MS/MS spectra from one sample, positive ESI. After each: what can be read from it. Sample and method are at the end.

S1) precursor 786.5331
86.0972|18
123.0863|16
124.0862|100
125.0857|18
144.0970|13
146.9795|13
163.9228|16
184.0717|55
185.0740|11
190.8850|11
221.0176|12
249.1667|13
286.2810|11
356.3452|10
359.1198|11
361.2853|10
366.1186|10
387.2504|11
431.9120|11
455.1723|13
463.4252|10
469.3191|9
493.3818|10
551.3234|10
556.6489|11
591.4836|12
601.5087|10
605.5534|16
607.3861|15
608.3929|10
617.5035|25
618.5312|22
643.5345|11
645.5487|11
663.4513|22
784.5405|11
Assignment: Best ion formula, uncertain: C42H77NO10P+. A better scan would help confirm this. RT 12.1 min.

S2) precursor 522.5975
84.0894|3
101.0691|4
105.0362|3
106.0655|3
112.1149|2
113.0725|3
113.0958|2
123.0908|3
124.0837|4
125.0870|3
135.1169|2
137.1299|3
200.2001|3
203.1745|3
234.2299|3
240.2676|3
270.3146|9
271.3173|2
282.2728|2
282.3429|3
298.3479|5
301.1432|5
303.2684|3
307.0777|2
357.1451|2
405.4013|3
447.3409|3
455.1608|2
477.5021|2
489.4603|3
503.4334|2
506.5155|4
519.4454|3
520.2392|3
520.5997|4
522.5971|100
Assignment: Best ion formula, uncertain: C36H76N+. RT 12.1 min.

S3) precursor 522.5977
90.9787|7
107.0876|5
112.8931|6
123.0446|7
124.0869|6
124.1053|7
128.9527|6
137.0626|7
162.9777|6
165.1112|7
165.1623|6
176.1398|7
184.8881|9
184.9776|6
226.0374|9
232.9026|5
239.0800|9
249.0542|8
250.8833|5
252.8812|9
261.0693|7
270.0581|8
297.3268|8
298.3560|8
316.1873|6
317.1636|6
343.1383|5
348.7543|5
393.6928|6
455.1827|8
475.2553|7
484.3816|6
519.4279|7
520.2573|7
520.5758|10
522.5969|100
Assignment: Ion formula C36H76N+; adduct and structure open. RT 13.2 min.

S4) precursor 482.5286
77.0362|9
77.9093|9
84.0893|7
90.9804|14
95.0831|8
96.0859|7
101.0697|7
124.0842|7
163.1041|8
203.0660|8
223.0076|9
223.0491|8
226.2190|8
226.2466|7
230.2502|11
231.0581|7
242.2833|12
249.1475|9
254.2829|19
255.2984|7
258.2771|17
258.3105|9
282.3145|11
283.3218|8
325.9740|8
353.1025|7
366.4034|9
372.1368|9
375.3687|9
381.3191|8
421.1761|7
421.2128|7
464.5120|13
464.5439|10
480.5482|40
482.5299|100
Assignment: Ion formula C32H68NO+; adduct and structure open. A better scan would help confirm this. RT 12.6 min.

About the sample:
Mass spectrometer: maXis
Run details: run type: blank
Project: Bicarbonate and Pseudomonas 3D
Accession: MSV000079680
